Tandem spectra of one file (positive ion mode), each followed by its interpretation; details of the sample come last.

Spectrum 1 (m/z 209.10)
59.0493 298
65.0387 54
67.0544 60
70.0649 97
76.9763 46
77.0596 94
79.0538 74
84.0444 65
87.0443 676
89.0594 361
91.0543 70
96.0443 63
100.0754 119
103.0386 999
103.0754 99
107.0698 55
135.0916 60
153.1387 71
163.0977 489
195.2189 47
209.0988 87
By mass alone: 135.0916 C8H11N2+, 107.0698 C4H11O3+, 103.0386 C4H7O3+, 100.0754 C5H10NO+, 96.0443 C5H6NO+, 91.0543 C7H7+, 89.0594 C4H9O2+, 84.0444 C4H6NO+, 79.0538 C6H7+, 77.0596 C3H9O2+, 70.0649 C4H8N+, 67.0544 C5H7+, 65.0387 C5H5+, 59.0493 C3H7O+. Often a marker: 89.0594 (polyethylene glycol unit); isomers are possible. No formula scored well. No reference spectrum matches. RT = 307 s

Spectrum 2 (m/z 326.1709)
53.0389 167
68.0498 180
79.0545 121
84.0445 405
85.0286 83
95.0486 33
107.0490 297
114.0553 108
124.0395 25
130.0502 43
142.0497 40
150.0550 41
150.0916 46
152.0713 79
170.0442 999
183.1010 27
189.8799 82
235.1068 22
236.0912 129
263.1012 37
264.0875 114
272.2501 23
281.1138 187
By mass alone: 114.0553 C5H8NO2+, 107.0490 C7H7O+, 85.0286 C4H5O2+, 84.0445 C4H6NO+, 79.0545 C6H7+, 68.0498 C4H6N+, 53.0389 C4H5+. Often a marker: 84.0445 (glutamate or glutamine fragment); isomers are possible. No formula scored well. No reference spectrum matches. RT = 306 s

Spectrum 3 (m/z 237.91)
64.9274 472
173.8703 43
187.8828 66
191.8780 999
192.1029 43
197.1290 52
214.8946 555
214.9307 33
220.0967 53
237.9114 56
Reads as inorganic or metal-containing ion. RT = 309 s

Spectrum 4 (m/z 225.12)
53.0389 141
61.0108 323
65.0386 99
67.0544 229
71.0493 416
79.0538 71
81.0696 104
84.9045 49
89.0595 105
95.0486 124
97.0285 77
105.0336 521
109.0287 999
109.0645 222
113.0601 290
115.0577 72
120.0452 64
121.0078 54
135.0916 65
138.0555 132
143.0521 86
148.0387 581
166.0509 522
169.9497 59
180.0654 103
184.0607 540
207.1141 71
By mass alone: 113.0601 C6H9O2+, 89.0595 C4H9O2+, 81.0696 C6H9+, 71.0493 C4H7O+, 67.0544 C5H7+, 53.0389 C4H5+. No formula scored well. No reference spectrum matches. RT = 311 s

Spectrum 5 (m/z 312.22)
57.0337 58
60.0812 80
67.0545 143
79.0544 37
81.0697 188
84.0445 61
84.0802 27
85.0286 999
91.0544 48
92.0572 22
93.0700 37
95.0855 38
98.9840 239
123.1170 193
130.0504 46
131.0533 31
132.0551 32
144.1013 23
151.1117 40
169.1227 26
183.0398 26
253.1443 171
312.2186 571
By mass alone: 123.1170 C9H15+, 85.0286 C4H5O2+, 84.0445 C4H6NO+, 81.0697 C6H9+, 67.0545 C5H7+, 60.0812 C3H10N+, 57.0337 C3H5O+. Often a marker: 85.0286 (the acylcarnitine marker); isomers are possible. No formula scored well. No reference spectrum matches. RT = 309 s

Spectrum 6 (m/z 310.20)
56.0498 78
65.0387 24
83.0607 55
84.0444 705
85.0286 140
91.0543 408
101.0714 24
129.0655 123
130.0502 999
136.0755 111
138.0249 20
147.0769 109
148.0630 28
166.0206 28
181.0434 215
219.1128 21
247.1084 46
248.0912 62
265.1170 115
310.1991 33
By mass alone: 136.0755 C8H10NO+, 130.0502 C5H8NO3+, 91.0543 C7H7+, 85.0286 C4H5O2+, 84.0444 C4H6NO+, 83.0607 C4H7N2+, 56.0498 C3H6N+. Often a marker: 91.0543 (benzyl or tropylium), 84.0444 (glutamate or glutamine fragment); isomers are possible. No formula scored well. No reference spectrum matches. RT = 306 s

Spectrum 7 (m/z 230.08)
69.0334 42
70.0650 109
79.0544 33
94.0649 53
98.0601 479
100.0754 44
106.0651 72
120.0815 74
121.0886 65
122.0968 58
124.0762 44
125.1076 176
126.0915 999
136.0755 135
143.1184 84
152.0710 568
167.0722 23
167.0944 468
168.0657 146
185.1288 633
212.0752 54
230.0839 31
By mass alone: 168.0657 C8H10NO3+, 152.0710 C8H10NO2+, 136.0755 C8H10NO+, 126.0915 C7H12NO+, 125.1076 C7H13N2+, 122.0968 C8H12N+, 106.0651 C7H8N+, 98.0601 C5H8NO+, 94.0649 C6H8N+, 70.0650 C4H8N+. No formula scored well. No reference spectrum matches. RT = 309 s

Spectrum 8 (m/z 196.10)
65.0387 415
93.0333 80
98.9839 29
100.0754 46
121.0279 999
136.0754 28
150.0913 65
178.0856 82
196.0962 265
No formula scored well. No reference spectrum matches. RT = 311 s

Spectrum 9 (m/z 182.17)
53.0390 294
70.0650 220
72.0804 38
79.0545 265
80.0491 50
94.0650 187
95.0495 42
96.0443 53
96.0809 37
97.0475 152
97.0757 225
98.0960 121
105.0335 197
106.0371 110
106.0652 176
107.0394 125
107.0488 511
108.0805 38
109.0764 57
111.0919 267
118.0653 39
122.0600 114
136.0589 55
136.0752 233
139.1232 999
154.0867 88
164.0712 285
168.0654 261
No formula scored well. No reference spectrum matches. RT = 307 s

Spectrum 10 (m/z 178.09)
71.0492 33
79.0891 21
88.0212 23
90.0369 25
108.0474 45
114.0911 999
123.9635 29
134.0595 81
By mass alone: 114.0911 C6H12NO+. No formula scored well. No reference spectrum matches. RT = 312 s

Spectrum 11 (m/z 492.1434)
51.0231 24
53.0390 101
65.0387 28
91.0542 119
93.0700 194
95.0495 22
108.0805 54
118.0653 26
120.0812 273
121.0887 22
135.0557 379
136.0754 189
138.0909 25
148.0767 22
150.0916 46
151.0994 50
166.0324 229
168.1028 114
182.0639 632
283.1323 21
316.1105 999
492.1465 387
By mass alone: 136.0754 C8H10NO+, 120.0812 C8H10N+, 108.0805 C7H10N+, 93.0700 C7H9+, 91.0542 C7H7+, 53.0390 C4H5+. Often a marker: 136.0754 (tyrosine immonium), 120.0812 (phenylalanine immonium); isomers are possible. No formula scored well. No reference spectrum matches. RT = 306 s

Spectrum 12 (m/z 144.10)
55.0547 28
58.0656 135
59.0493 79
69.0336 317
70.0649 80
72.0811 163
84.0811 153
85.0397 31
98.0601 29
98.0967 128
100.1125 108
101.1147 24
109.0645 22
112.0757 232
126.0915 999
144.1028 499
By mass alone: 112.0757 C6H10NO+, 72.0811 C4H10N+, 70.0649 C4H8N+. No formula scored well. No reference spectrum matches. RT = 313 s

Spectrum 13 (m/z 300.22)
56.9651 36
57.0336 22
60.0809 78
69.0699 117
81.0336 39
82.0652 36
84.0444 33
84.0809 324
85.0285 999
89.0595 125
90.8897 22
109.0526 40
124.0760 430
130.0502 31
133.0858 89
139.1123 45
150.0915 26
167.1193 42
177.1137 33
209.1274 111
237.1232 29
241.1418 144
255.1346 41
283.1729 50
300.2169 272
By mass alone: 89.0595 C4H9O2+, 85.0285 C4H5O2+, 84.0809 C5H10N+, 69.0699 C5H9+, 60.0809 C3H10N+. Often a marker: 85.0285 (the acylcarnitine marker), 84.0809 (lysine or pipecolate immonium); isomers are possible. No formula scored well. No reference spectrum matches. RT = 311 s

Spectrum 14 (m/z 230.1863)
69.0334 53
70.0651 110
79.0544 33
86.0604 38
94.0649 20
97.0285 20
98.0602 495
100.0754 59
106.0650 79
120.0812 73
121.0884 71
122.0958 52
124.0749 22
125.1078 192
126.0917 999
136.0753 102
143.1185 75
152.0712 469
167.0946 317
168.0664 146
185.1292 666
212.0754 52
By mass alone: 126.0917 C7H12NO+, 125.1078 C7H13N2+, 100.0754 C5H10NO+, 98.0602 C5H8NO+, 70.0651 C4H8N+, 69.0334 C4H5O+. No formula scored well. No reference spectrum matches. RT = 309 s

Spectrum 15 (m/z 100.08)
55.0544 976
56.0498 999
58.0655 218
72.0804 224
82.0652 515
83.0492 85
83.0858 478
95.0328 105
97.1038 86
No formula scored well. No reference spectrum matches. RT = 310 s

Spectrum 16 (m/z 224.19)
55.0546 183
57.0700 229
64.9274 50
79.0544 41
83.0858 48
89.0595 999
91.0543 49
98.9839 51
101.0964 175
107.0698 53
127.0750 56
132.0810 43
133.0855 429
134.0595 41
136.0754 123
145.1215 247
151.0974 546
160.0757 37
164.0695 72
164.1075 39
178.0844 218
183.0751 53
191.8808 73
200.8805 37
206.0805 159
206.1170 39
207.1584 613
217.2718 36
No formula scored well. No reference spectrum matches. RT = 312 s

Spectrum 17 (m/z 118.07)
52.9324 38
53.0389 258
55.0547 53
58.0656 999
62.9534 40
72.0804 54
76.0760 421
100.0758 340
By mass alone: 72.0804 C4H10N+, 58.0656 C3H8N+, 55.0547 C4H7+. No formula scored well. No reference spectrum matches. RT = 312 s

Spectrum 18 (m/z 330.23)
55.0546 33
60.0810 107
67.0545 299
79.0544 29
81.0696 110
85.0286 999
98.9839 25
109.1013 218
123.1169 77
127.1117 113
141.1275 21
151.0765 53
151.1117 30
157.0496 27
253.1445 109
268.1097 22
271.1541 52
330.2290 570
By mass alone: 127.1117 C8H15O+, 123.1169 C9H15+, 109.1013 C8H13+, 85.0286 C4H5O2+, 81.0696 C6H9+, 67.0545 C5H7+, 60.0810 C3H10N+. Often a marker: 85.0286 (the acylcarnitine marker); isomers are possible. No formula scored well. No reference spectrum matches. RT = 312 s

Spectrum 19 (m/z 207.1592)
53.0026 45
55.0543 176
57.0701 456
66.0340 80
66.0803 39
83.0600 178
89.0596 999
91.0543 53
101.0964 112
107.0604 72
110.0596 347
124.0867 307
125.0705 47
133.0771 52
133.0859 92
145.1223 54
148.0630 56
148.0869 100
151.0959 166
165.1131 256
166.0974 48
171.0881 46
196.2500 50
By mass alone: 165.1131 C8H13N4+, 148.0869 C8H10N3+, 145.1223 C8H17O2+, 133.0859 C6H13O3+, 124.0867 C6H10N3+, 107.0604 C6H7N2+, 101.0964 C6H13O+, 89.0596 C4H9O2+, 83.0600 C4H7N2+, 66.0340 C4H4N+, 57.0701 C4H9+. Often a marker: 89.0596 (polyethylene glycol unit); isomers are possible. No formula scored well. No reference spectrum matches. RT = 313 s

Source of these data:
Species: Homo sapiens
Instrument: Q Exactive
Material: urine
Clinical group: resistant hypertension patients
Smoking: NonSmoker
Extract: chloroform/methanol/water (1:3:1)
Method: pHILIC, Q Exactive, positive mode MS/MS
Study: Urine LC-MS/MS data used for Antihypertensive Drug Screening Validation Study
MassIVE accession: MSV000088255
